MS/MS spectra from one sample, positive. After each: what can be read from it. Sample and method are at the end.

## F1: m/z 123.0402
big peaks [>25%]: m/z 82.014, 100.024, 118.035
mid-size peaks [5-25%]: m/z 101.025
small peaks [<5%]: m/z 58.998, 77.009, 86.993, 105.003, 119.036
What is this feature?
Likely magnesium adduct ion: MgC4H7N2O+. Estimated probability 0.89. Retention time: 0.2 min.

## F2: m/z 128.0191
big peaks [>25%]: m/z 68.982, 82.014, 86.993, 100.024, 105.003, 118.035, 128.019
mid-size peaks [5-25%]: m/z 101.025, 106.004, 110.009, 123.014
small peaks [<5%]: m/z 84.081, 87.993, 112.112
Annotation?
Likely magnesium adduct ion: MgC3H6NO3+. Estimated probability 0.73. Retention time: 0.2 min.

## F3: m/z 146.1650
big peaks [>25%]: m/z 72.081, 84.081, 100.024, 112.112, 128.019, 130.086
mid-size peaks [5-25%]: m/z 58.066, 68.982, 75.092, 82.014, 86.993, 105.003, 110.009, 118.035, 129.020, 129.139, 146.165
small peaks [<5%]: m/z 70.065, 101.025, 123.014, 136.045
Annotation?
[M+H]+ of C7H19N3: spermidine, NCCCCNCCCN. Some main peaks are unassigned, so the spectrum may be mixed. Retention time: 0.2 min.

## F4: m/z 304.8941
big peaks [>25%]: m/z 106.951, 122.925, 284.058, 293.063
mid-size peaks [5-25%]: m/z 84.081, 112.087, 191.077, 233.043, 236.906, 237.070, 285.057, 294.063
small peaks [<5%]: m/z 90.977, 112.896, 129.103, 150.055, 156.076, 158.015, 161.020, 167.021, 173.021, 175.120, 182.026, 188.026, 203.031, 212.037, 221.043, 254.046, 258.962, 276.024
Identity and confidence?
Reads as inorganic or metal-containing ion. This scan alone may not settle the call. Estimated probability 0.74. Retention time: 0.2 min.

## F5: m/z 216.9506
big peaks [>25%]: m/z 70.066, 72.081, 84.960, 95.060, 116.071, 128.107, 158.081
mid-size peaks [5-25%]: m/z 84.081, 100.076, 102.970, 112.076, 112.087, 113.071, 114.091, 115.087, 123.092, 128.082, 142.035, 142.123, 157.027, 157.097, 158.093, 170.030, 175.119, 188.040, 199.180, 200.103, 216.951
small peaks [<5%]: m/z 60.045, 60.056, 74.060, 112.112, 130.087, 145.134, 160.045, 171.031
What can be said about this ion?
Reads as inorganic or metal-containing ion. This scan alone may not settle the call. Estimated probability 0.78. Retention time: 0.2 min.

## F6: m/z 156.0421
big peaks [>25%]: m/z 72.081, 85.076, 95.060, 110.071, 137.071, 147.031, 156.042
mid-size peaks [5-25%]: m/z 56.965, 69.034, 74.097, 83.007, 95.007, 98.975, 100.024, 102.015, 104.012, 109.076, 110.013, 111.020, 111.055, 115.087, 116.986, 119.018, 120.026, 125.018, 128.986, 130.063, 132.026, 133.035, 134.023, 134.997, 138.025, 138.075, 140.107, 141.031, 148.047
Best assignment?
Composition C8H7NNaO+; not identified further. This ion alone may not settle the call. Some main peaks are unassigned, so the spectrum may be mixed. Retention time: 0.3 min.

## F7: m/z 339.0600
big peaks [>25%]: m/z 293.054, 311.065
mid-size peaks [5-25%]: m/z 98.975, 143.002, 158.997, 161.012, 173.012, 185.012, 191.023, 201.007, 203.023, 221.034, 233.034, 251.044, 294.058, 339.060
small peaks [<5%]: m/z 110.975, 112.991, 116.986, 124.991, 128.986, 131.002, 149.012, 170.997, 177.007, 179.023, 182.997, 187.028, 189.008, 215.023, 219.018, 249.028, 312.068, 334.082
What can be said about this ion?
Reads as metal adduct ion. Estimated probability 0.72. Retention time: 0.3 min.

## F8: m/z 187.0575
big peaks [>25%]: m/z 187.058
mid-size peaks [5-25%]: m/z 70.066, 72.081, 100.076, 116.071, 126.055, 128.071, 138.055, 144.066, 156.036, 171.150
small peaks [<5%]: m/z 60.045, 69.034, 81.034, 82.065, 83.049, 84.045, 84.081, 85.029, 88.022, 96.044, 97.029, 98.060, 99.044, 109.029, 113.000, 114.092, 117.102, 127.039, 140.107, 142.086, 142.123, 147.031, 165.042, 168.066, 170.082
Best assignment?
Fragments with one fitting formula: 96.044 C5H6NO+, 84.045 C4H6NO+, 82.065 C5H8N+. Commonly read as 84.045 (glutamate or glutamine fragment), though other structures fit. Retention time: 0.3 min.

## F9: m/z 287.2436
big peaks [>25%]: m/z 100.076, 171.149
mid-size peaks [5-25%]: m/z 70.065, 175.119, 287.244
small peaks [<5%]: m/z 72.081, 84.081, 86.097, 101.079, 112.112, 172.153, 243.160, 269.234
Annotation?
Likely N1,N12-Diacetylspermine, CC(=O)NCCCNCCCCNCCCNC(C)=O (C14H30N4O2, [M+H]+). Class: Carboximidic acids and derivatives. Estimated probability 0.73. Retention time: 0.3 min.
Possible structures for C14H30N4O2 [M+H]+ (probability): N1,N12-Diacetylspermine, CC(=O)NCCCNCCCCNCCCNC(C)=O (73%) | not listed (27%)
Peak formulas, by exact mass: 287.244: C14H31N4O2+ (precursor) | 269.234: C14H29N4O+ loss of H2O | 175.119: C6H15N4O2+ loss of C8H16 | 171.149: C9H19N2O+ loss of C5H12N2O | 100.076: C5H10NO+ loss of C9H21N3O | 84.081: C5H10N+ | 70.065: C4H8N+

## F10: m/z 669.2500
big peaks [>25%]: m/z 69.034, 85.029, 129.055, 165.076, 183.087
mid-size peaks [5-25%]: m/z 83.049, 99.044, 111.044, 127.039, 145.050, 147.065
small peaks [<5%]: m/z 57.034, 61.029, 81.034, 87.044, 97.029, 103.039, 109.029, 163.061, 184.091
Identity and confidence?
Fragments with one fitting formula: 165.076 C6H13O5+, 147.065 C6H11O4+, 145.050 C6H9O4+, 129.055 C6H9O3+, 127.039 C6H7O3+, 111.044 C6H7O2+, 99.044 C5H7O2+, 85.029 C4H5O2+, 83.049 C5H7O+, 69.034 C4H5O+. Candidate ion formulas, none certain: C30H41N2O15+ (92% of fragment height). Retention time: 0.3 min.

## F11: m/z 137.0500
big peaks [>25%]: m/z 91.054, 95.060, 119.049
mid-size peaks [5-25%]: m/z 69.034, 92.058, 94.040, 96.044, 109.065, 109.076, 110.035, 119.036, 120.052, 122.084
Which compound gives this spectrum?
Not annotated. Retention time: 0.3 min.

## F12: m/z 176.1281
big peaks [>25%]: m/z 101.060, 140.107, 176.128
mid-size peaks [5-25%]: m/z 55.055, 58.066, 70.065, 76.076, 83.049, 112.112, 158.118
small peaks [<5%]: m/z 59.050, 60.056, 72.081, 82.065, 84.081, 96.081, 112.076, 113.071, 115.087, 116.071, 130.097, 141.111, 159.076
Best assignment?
[M+H]+ of C8H17NO3; best candidate, uncertain: 5-(2-hydroxypropylamino)pentanoic acid, CC(O)CNCCCCC(=O)O. Estimated probability 0.65. Retention time: 0.3 min.
Possible structures for C8H17NO3 [M+H]+ (probability): 5-(2-hydroxypropylamino)pentanoic acid, CC(O)CNCCCCC(=O)O (65%) | not listed (35%)
Peak formulas, by exact mass: 176.128: C8H18NO3+ (precursor) | 158.118: C8H16NO2+ loss of H2O | 140.107: C8H14NO+ loss of 2 H2O | 116.071: C5H10NO2+ loss of C3H8O | 112.112: C7H14N+ loss of CH2O2 + H2O | 112.076: C6H10NO+ loss of C2H8O2 | 101.060: C5H9O2+ loss of C3H9NO | 83.049: C5H7O+ loss of C3H11NO2 | 82.065: C5H8N+ loss of C3H10O3 | 76.076: C3H10NO+ loss of C5H8O2 | 72.081: C4H10N+ loss of C4H8O3 | 70.065: C4H8N+ loss of C4H10O3 | 59.050: C3H7O+ loss of C5H11NO2 | 58.066: C3H8N+ loss of C5H10O3 | 55.055: C4H7+ loss of C4H11NO3

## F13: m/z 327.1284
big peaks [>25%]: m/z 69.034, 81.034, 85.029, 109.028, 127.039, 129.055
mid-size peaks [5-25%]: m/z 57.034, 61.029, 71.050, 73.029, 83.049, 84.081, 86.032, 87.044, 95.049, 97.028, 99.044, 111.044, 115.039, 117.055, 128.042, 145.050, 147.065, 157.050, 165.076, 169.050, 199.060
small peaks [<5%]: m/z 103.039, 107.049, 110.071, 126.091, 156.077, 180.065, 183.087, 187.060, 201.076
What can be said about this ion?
Composition C12H23O10+; not identified further. Class: Fatty Acyls. Estimated probability 1.00. Retention time: 0.3 min.
Possible structures for C12H24O11 [M+H-H2O]+ (probability): maltitol, OCC(O)C(O)C(OC1OC(CO)C(O)C(O)C1O)C(O)CO (28%) | alpha-Galf-(1->2)-Gal-OH, OCC(O)C(O)C(O)C(CO)OC1OC(C(O)CO)C(O)C1O (3%) | not listed (69%)
Peak formulas, by exact mass: 199.060: C9H11O5+ loss of C3H12O5 | 183.087: C6H15O6+ loss of C6H8O4 | 169.050: C8H9O4+ loss of C4H14O6 | 165.076: C6H13O5+ loss of C6H10O5 | 157.050: C7H9O4+ loss of C5H14O6 | 147.065: C6H11O4+ loss of C6H12O6 | 145.050: C6H9O4+ loss of C6H14O6 | 129.055: C6H9O3+ loss of C6H14O7 | 127.039: C6H7O3+ | 117.055: C5H9O3+ | 115.039: C5H7O3+ | 111.044: C6H7O2+ | 109.028: C6H5O2+ | 103.039: C4H7O3+ | 99.044: C5H7O2+ | 97.028: C5H5O2+ | 95.049: C6H7O+ | 87.044: C4H7O2+ | 85.029: C4H5O2+ | 83.049: C5H7O+ | 81.034: C5H5O+ | 73.029: C3H5O2+ | 71.050: C4H7O+ | 69.034: C4H5O+ | 61.029: C2H5O2+ | 57.034: C3H5O+

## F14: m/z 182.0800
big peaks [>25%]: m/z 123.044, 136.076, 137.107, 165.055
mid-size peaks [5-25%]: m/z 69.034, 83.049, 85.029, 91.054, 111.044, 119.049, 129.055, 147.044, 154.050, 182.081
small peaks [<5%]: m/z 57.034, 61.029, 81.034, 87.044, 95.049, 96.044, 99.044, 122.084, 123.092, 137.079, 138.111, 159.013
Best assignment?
Losses from the precursor: NH3 to 165.055, H2O + NH3 to 147.044, CH2O2 to 136.076. Fragments with one fitting formula: 154.050 C7H8NO3+, 136.076 C8H10NO+, 129.055 C6H9O3+, 123.044 C7H7O2+, 111.044 C6H7O2+, 91.054 C7H7+, 85.029 C4H5O2+, 83.049 C5H7O+, 69.034 C4H5O+. Commonly read as 136.076 (tyrosine immonium), though other structures fit. Retention time: 0.3 min.

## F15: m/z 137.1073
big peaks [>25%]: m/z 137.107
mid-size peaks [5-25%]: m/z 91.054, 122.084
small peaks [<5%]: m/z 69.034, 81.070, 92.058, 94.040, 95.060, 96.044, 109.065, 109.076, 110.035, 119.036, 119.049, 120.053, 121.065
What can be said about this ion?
Ion C8H13N2+, likely [M+H]+ of C8H12N2; structure open. Retention time: 0.4 min.

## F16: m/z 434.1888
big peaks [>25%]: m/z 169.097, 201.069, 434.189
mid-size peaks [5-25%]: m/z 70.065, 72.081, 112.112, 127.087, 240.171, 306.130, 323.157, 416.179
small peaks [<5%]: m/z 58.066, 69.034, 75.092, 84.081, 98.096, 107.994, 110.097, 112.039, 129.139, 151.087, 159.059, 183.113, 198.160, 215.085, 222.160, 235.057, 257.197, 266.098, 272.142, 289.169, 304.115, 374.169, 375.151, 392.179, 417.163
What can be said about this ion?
Ion C17H32N5O4S2+, likely [M+H]+ of C17H31N5O4S2; structure open. Class: Carboxylic acids and derivatives. Estimated probability 0.87. Retention time: 0.4 min.
Peak formulas, by exact mass: 434.189: C17H32N5O4S2+ (precursor) | 417.163: C17H29N4O4S2+ loss of NH3 | 416.179: C17H30N5O3S2+ loss of H2O | 392.179: C15H30N5O3S2+ loss of C2H2O | 375.151: C15H27N4O3S2+ loss of C2H5NO | 374.169: C15H28N5O2S2+ loss of C2H4O2 | 323.157: C12H27N4O2S2+ loss of C5H5NO2 | 306.130: C12H24N3O2S2+ loss of C5H8N2O2 | 304.115: C12H22N3O2S2+ loss of C5H10N2O2 | 289.169: C12H25N4O2S+ loss of C5H7NO2S | 272.142: C12H22N3O2S+ loss of C5H10N2O2S | 257.197: C12H25N4O2+ loss of C5H7NO2S2 | 240.171: C12H22N3O2+ loss of C5H10N2O2S2 | 222.160: C12H20N3O+ | 198.160: C10H20N3O+ | 183.113: C9H15N2O2+ | 169.097: C8H13N2O2+ | 159.059: C6H11N2OS+ | 151.087: C8H11N2O+ | 129.139: C7H17N2+ | 127.087: C6H11N2O+ | 112.112: C7H14N+ | 112.039: C5H6NO2+ | 110.097: C7H12N+ | 107.994: C2H6NS2+ | 98.096: C6H12N+ | 84.081: C5H10N+ | 75.092: C3H11N2+ | 72.081: C4H10N+ | 70.065: C4H8N+ | 69.034: C4H5O+ | 58.066: C3H8N+

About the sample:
Organism or sample type: Rattus norvegicus
Mass spectrometer: Q Exactive
Preparation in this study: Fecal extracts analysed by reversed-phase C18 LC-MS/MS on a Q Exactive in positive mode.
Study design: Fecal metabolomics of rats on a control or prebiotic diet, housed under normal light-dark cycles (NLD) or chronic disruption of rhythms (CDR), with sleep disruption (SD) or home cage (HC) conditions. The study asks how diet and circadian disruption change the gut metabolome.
Setting: chronic disruption of rhythms
Treatment: prebiotic diet
Material: feces
Data set: ONR Primary - Rat - fecal
